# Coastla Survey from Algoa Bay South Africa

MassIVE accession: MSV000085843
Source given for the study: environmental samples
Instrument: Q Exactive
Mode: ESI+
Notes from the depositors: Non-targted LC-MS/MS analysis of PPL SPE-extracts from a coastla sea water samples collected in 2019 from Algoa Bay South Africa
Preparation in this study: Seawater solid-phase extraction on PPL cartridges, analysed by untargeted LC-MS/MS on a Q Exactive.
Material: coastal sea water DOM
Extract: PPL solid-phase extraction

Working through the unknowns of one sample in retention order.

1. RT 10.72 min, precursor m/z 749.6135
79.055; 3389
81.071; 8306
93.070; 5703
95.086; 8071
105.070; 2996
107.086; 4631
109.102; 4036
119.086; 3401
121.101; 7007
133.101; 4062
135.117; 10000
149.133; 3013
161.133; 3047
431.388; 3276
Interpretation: Formula candidates: C42H85O10+ 0.71. Top candidate: [M+H]+ of C42H84O10. Under C42H85O10+: fragment formulas: 161.133 C12H17+, 149.133 C11H17+, 135.117 C10H15+, 133.101 C10H13+, 121.101 C9H13+, 119.086 C9H11+, 109.102 C8H13+, 107.086 C8H11+, 105.070 C8H9+, 95.086 C7H11+, 93.070 C7H9+, 81.071 C6H9+, 79.055 C6H7+. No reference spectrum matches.

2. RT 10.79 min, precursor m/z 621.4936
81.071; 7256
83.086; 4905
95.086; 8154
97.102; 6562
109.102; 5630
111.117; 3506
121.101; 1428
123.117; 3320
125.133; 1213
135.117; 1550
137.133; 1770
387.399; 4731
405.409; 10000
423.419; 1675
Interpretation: Ion formula C34H69O9+; adduct and structure open. Class: Fatty Acyls.
Peak assignments: 423.419 C28H55O2+ | 137.133 C10H17+ | 135.117 C10H15+ | 125.133 C9H17+ | 123.117 C9H15+ | 121.101 C9H13+ | 111.117 C8H15+ | 109.102 C8H13+ | 97.102 C7H13+ | 95.086 C7H11+ | 83.086 C6H11+ | 81.071 C6H9+

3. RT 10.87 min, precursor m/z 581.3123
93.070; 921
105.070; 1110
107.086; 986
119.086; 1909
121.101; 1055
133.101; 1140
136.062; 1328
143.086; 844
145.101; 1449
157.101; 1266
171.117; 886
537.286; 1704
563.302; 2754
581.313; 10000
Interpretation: Neutral losses: H2O to 563.302. Formula candidates: C34H45O8+ 0.78; C35H41N4O4+ 0.20. Under C34H45O8+: main product ions: 563.302 C34H43O7+, 537.286 C32H41O7+, 171.117 C13H15+, 157.101 C12H13+, 145.101 C11H13+, 143.086 C11H11+, 133.101 C10H13+, 121.101 C9H13+, 119.086 C9H11+, 107.086 C8H11+, 105.070 C8H9+, 93.070 C7H9+. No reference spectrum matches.

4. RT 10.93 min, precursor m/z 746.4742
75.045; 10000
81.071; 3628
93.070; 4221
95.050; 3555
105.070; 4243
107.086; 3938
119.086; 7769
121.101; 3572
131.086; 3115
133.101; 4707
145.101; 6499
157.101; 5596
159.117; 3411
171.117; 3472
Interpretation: Small ions: 171.117 C13H15+, 159.117 C12H15+, 157.101 C12H13+, 145.101 C11H13+, 133.101 C10H13+, 131.086 C10H11+, 121.101 C9H13+, 119.086 C9H11+, 107.086 C8H11+, 105.070 C8H9+, 95.050 C6H7O+, 93.070 C7H9+, 81.071 C6H9+. No confident formula. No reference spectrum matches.

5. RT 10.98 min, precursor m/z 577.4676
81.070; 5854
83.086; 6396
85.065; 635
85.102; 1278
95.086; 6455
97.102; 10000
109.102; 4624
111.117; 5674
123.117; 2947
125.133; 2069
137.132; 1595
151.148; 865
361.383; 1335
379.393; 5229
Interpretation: [M+H]+ of C32H64O8; probably CC(O)CCCCCCCCCCCCCCCCCCCCCC(O)CCOC1OC(CO)C(O)C(O)C1O or a near isomer. Class: Fatty Acyls.
Peak assignments: 379.393 C26H51O+ | 151.148 C11H19+ | 137.132 C10H17+ | 125.133 C9H17+ | 123.117 C9H15+ | 111.117 C8H15+ | 109.102 C8H13+ | 97.102 C7H13+ | 95.086 C7H11+ | 85.102 C6H13+ | 85.065 C5H9O+ | 83.086 C6H11+ | 81.070 C6H9+
Candidates for C32H64O8 [M+H]+, with the chance of each: 77% CC(O)CCCCCCCCCCCCCCCCCCCCCC(O)CCOC1OC(CO)C(O)C(O)C1O | 23% not listed

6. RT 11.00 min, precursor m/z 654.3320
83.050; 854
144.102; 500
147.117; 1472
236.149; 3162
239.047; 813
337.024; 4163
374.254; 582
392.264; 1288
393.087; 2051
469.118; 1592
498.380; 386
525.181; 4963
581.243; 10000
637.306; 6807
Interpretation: Ion formula probably C33H54NO8P2+. Class: Organic phosphoric acids and derivatives.
Peak assignments: 637.306 C33H51O8P2+ | 581.243 C29H43O8P2+ | 525.181 C25H35O8P2+ | 469.118 C21H27O8P2+ | 393.087 C15H23O8P2+ | 337.024 C11H15O8P2+ | 239.047 C11H12O4P+ | 236.149 C10H22NO5+ | 147.117 C11H15+ | 83.050 C5H7O+

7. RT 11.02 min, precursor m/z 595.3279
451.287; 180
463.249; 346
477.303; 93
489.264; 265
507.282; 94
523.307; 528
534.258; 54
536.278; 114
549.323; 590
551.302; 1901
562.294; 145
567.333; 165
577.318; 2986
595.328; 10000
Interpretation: C36H43N4O4+; most likely C36H42N4O4 as [M+H]+. No structure assigned. Class: Tetrapyrroles and derivatives.
Peak assignments: 595.328 precursor | 577.318 C36H41N4O3+ | 567.333 C35H43N4O3+ | 551.302 C34H39N4O3+ | 549.323 C35H41N4O2+ | 523.307 C33H39N4O2+ | 489.264 C32H33N4O+ | 463.249 C27H33N3O4+• | 451.287 C30H35N4+
Candidates for C36H42N4O4 [M+H]+, with the chance of each: 7% CCCC1=C(C)c2cc3[nH]c(c(C)c4nc(c5c6[nH]c(cc1n2)c(CC)c6C(O)=C5)C(CCC(=O)O)C4C)c(C)c3C(C)O | 3% CCC1=C(C)c2cc3[nH]c(c(C)c4nc(c5c6[nH]c(cc1n2)c(CC)c6C(=O)C5)C(CCC(=O)OC)C4C)c(C)c3C(C)O | 90% not listed

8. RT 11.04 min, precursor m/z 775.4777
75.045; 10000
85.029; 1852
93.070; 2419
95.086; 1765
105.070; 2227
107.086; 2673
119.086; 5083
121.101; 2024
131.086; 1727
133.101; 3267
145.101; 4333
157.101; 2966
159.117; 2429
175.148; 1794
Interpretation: Small ions: 159.117 C12H15+, 157.101 C12H13+, 145.101 C11H13+, 133.101 C10H13+, 131.086 C10H11+, 121.101 C9H13+, 119.086 C9H11+, 107.086 C8H11+, 105.070 C8H9+, 95.086 C7H11+, 93.070 C7H9+, 85.029 C4H5O2+. No confident formula. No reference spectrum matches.

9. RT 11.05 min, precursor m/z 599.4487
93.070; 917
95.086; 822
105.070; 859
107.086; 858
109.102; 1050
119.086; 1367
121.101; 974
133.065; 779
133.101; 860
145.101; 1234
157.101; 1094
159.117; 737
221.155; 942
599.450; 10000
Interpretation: [M+Na]+ of C32H64O8; probably CC(O)CCCCCCCCCCCCCCCCCCCCCC(O)CCOC1OC(CO)C(O)C(O)C1O or a near isomer. Class: Fatty Acyls. This ion alone may not settle the call.
Peak assignments: 599.450 precursor | 221.155 C14H21O2+ | 159.117 C12H15+ | 157.101 C12H13+ | 145.101 C11H13+ | 133.101 C10H13+ | 133.065 C9H9O+ | 121.101 C9H13+ | 119.086 C9H11+ | 109.102 C8H13+ | 107.086 C8H11+ | 105.070 C8H9+ | 95.086 C7H11+ | 93.070 C7H9+

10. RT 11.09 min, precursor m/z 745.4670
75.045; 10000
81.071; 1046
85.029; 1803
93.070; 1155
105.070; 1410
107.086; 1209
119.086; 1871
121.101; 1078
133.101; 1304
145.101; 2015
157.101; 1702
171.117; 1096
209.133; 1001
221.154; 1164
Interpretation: Ion formula probably C46H65O8+. This scan alone may not settle the call.
Peak assignments: 221.154 C14H21O2+ | 209.133 C16H17+ | 171.117 C13H15+ | 157.101 C12H13+ | 145.101 C11H13+ | 133.101 C10H13+ | 121.101 C9H13+ | 119.086 C9H11+ | 107.086 C8H11+ | 105.070 C8H9+ | 93.070 C7H9+ | 85.029 C4H5O2+ | 81.071 C6H9+ | 75.045 C3H7O2+

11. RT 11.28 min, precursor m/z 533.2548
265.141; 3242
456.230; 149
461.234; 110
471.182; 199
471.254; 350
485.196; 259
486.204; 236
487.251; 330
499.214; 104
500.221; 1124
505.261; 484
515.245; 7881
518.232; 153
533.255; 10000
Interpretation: C33H33N4O3+; most likely C33H32N4O3 as [M+H]+. No structure assigned.
Peak assignments: 533.255 precursor | 515.245 C33H31N4O2+ | 505.261 C32H33N4O2+ | 500.221 C32H28N4O2+• | 487.251 C32H31N4O+ | 471.254 C32H31N4+

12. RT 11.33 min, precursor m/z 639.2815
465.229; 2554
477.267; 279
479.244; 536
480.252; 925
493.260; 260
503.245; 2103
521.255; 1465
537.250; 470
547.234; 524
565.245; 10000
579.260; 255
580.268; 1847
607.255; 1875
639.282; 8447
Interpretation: Ion formula probably C36H39N4O7+.
Peak assignments: 639.282 precursor | 607.255 C35H35N4O6+ | 580.268 C34H36N4O5+• | 565.245 C33H33N4O5+ | 547.234 C33H31N4O4+ | 537.250 C32H33N4O4+

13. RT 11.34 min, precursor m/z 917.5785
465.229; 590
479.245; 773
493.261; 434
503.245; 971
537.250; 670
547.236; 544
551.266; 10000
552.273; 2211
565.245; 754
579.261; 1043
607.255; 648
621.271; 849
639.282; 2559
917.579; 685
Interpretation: Ion formula probably C56H77N4O7+.
Peak assignments: 917.579 precursor | 639.282 C36H39N4O7+ | 621.271 C36H37N4O6+ | 579.261 C34H35N4O5+ | 565.245 C33H33N4O5+ | 552.273 C30H38N3O7+ | 551.266 C33H35N4O4+ | 547.236 C33H31N4O4+ | 537.250 C32H33N4O4+ | 493.261 C31H33N4O2+
Candidates for C56H76N4O7 [M+H]+, with the chance of each: 27% C=Cc1c(C)c2cc3nc(c4c5nc(cc6[nH]c(cc1[nH]2)c(C)c6CC)C(C)=C5C(=O)OC4(OC)C(=O)OC)C(CCC(=O)OCC=C(C)CCCC(C)CCCC(C)CCCC(C)C)C3C | 4% C=Cc1c2[nH]c(c1C)C=C1N=C(C(=C(O)C(=O)OC)C3=NC(=CC4=NC(=C2)C(C)=C4CC)C(C)=C3C(=O)OC)C(CCC(=O)OCC=C(C)CCCC(C)CCCC(C)CCCC(C)C)C1C | 69% not listed

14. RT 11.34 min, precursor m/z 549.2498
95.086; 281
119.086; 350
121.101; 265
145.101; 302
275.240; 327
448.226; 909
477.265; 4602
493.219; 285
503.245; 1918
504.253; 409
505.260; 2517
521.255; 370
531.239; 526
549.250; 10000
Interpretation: C33H33N4O4+; most likely C33H32N4O4 as [M+H]+. No structure assigned. Class: Tetrapyrroles and derivatives.
Peak assignments: 549.250 precursor | 531.239 C33H31N4O3+ | 521.255 C32H33N4O3+ | 505.260 C32H33N4O2+ | 503.245 C32H31N4O2+ | 477.265 C31H33N4O+ | 448.226 C29H28N4O+• | 145.101 C11H13+ | 121.101 C9H13+ | 119.086 C9H11+ | 95.086 C7H11+
Candidates for C33H32N4O4 [M+H]+, with the chance of each: 21% C=Cc1c(C)c2cc3nc4c5c6nc(cc7[nH]c(cc1[nH]2)c(C)c7CC)C(C)=C6C(=O)OC5(O)C(=O)CCC4C3C | 8% C=Cc1c(C)c2cc3nc(c4c5[nH]c(cc6nc(cc1[nH]2)C(C)=C6CC)c(C)c5C(=O)OC4=O)C(CCC=O)C3C (in silico) | 3% C=Cc1c(C)c2cc3[nH]c(cc4nc(cc5nc(cc1[nH]2)C(C)=C5CC(=O)O)C(CCC(=O)O)=C4C)c(C)c3C=C | 68% not listed

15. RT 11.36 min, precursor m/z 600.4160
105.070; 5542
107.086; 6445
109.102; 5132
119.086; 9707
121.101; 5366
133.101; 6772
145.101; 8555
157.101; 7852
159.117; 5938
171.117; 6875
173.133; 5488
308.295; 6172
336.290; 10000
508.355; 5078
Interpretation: Small ions: 173.133 C13H17+, 171.117 C13H15+, 159.117 C12H15+, 157.101 C12H13+, 145.101 C11H13+, 133.101 C10H13+, 121.101 C9H13+, 119.086 C9H11+, 109.102 C8H13+, 107.086 C8H11+, 105.070 C8H9+. No confident formula. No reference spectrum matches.

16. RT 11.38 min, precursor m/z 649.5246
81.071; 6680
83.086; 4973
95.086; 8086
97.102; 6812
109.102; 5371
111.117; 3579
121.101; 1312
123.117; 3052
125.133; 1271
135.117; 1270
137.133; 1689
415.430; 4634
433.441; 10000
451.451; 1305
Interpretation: Ion formula C36H73O9+; adduct and structure open. Class: Fatty Acyls.
Peak assignments: 451.451 C30H59O2+ | 137.133 C10H17+ | 135.117 C10H15+ | 125.133 C9H17+ | 123.117 C9H15+ | 121.101 C9H13+ | 111.117 C8H15+ | 109.102 C8H13+ | 97.102 C7H13+ | 95.086 C7H11+ | 83.086 C6H11+ | 81.071 C6H9+

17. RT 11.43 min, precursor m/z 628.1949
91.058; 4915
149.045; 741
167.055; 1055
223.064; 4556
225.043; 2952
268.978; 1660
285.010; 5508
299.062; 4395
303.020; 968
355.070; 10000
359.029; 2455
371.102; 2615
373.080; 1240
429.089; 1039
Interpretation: Likely siloxane background ion.

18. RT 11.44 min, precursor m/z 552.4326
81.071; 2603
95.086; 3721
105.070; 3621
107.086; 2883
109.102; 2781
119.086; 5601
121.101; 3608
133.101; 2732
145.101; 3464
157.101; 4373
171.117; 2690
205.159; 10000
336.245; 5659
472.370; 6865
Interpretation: Small ions: 171.117 C13H15+, 157.101 C12H13+, 145.101 C11H13+, 133.101 C10H13+, 121.101 C9H13+, 119.086 C9H11+, 109.102 C8H13+, 107.086 C8H11+, 105.070 C8H9+, 95.086 C7H11+, 81.071 C6H9+. No confident formula. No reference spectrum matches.

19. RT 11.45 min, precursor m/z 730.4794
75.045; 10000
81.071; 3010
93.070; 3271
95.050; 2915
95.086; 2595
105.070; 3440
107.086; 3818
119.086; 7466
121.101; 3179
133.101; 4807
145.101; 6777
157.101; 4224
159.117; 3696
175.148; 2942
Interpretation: Small ions: 159.117 C12H15+, 157.101 C12H13+, 145.101 C11H13+, 133.101 C10H13+, 121.101 C9H13+, 119.086 C9H11+, 107.086 C8H11+, 105.070 C8H9+, 95.086 C7H11+, 95.050 C6H7O+, 93.070 C7H9+, 81.071 C6H9+. No confident formula. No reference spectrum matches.

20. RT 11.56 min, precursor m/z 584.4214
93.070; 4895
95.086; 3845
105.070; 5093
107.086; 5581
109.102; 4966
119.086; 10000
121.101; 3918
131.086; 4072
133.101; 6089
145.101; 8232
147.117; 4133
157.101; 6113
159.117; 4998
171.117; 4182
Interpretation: Small ions: 171.117 C13H15+, 159.117 C12H15+, 157.101 C12H13+, 147.117 C11H15+, 145.101 C11H13+, 133.101 C10H13+, 131.086 C10H11+, 121.101 C9H13+, 119.086 C9H11+, 109.102 C8H13+, 107.086 C8H11+, 105.070 C8H9+, 95.086 C7H11+, 93.070 C7H9+. Formula candidates: C38H54N3O2+ 0.47. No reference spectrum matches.

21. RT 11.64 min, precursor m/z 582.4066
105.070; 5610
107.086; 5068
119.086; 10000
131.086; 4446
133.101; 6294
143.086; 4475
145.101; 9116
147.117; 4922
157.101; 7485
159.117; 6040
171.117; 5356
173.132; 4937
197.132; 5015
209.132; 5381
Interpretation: Small ions: 173.132 C13H17+, 171.117 C13H15+, 159.117 C12H15+, 157.101 C12H13+, 147.117 C11H15+, 145.101 C11H13+, 143.086 C11H11+, 133.101 C10H13+, 131.086 C10H11+, 119.086 C9H11+, 107.086 C8H11+, 105.070 C8H9+. No confident formula. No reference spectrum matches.

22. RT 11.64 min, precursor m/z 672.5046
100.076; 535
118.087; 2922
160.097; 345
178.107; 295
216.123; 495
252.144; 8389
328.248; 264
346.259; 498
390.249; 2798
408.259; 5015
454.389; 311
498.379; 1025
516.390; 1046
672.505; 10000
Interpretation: Formula candidates: C37H70NO9+ 0.76. Under C37H70NO9+: fragments: 516.390 C28H54NO7+, 498.379 C28H52NO6+, 408.259 C19H38NO8+, 390.249 C19H36NO7+, 346.259 C18H36NO5+, 252.144 C10H22NO6+, 216.123 C10H18NO4+, 160.097 C7H14NO3+. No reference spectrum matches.

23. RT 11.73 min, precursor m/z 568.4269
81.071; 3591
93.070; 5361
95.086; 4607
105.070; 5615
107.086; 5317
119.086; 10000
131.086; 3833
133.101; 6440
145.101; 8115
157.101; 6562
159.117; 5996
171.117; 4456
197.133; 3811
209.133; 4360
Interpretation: Small ions: 171.117 C13H15+, 159.117 C12H15+, 157.101 C12H13+, 145.101 C11H13+, 133.101 C10H13+, 131.086 C10H11+, 119.086 C9H11+, 107.086 C8H11+, 105.070 C8H9+, 95.086 C7H11+, 93.070 C7H9+, 81.071 C6H9+. No confident formula. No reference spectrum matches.

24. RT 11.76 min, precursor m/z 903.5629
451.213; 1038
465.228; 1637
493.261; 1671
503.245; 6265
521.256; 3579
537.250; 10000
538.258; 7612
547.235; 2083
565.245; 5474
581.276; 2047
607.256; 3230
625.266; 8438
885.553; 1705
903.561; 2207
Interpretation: [M+H]+ of C55H74N4O7; a weak lead is C=Cc1c(C)c2cc3nc(c4c5nc(cc6[nH]c(cc1[nH]2)c(C)c6CC)C(C)=C5C(=O)OC4(O)C(=O)OC)C(CCC(=O)OCC=C(C)CCCC(C)CCCC(C)CCCC(C)C)C3C or something close to it.
Peak assignments: 903.561 precursor | 885.553 C55H73N4O6+ | 625.266 C35H37N4O7+ | 607.256 C35H35N4O6+ | 581.276 C34H37N4O5+ | 565.245 C33H33N4O5+ | 547.235 C33H31N4O4+ | 538.258 C32H34N4O4+• | 537.250 C32H33N4O4+
Candidates for C55H74N4O7 [M+H]+, with the chance of each: 53% C=Cc1c(C)c2cc3nc(c4c5nc(cc6[nH]c(cc1[nH]2)c(C)c6CC)C(C)=C5C(=O)OC4(O)C(=O)OC)C(CCC(=O)OCC=C(C)CCCC(C)CCCC(C)CCCC(C)C)C3C | 47% not listed

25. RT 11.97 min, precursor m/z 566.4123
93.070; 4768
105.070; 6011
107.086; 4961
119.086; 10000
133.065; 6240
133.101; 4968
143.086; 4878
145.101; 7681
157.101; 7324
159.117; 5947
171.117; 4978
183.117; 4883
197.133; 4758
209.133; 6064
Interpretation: Small ions: 171.117 C13H15+, 159.117 C12H15+, 157.101 C12H13+, 145.101 C11H13+, 143.086 C11H11+, 133.101 C10H13+, 119.086 C9H11+, 107.086 C8H11+, 105.070 C8H9+, 93.070 C7H9+. Formula candidates: C36H57NO2P+ 0.13. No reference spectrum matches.

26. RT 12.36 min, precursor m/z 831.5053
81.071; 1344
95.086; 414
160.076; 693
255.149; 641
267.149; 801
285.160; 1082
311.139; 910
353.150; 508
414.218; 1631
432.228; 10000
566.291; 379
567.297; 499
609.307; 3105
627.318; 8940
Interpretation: Small ions: 160.076 C10H10NO+, 81.071 C6H9+. No confident formula. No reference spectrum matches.

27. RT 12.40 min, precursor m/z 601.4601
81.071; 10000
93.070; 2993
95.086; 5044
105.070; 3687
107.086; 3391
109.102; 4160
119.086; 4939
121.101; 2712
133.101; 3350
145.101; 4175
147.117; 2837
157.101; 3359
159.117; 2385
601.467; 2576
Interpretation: Small ions: 159.117 C12H15+, 157.101 C12H13+, 147.117 C11H15+, 145.101 C11H13+, 133.101 C10H13+, 121.101 C9H13+, 119.086 C9H11+, 109.102 C8H13+, 107.086 C8H11+, 105.070 C8H9+, 95.086 C7H11+, 93.070 C7H9+, 81.071 C6H9+. Formula candidates: C34H66O6P+ 0.30; C41H61O3+ 0.14. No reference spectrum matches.

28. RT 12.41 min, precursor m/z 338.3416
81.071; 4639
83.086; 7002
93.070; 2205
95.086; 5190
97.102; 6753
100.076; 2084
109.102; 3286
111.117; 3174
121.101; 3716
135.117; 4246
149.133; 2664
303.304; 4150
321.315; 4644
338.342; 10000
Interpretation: C22H44NO+; most likely C22H43NO as [M+H]+. No structure assigned. Class: Fatty Acyls.
Peak assignments: 338.342 precursor | 321.315 C22H41O+ | 303.304 C22H39+ | 149.133 C11H17+ | 135.117 C10H15+ | 121.101 C9H13+ | 111.117 C8H15+ | 109.102 C8H13+ | 100.076 C5H10NO+ | 97.102 C7H13+ | 95.086 C7H11+ | 93.070 C7H9+ | 83.086 C6H11+ | 81.071 C6H9+

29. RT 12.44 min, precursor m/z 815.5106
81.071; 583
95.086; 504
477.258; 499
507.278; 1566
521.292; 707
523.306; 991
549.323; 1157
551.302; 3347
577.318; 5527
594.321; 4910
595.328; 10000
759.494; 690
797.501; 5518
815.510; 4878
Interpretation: C51H67N4O5+; most likely C51H66N4O5 as [M+H]+. No structure assigned.
Peak assignments: 815.510 precursor | 797.501 C51H65N4O4+ | 595.328 C36H43N4O4+ | 594.321 C36H42N4O4+• | 577.318 C36H41N4O3+ | 551.302 C34H39N4O3+ | 549.323 C35H41N4O2+ | 523.306 C33H39N4O2+ | 521.292 C33H37N4O2+ | 477.258 C37H33+ | 95.086 C7H11+ | 81.071 C6H9+
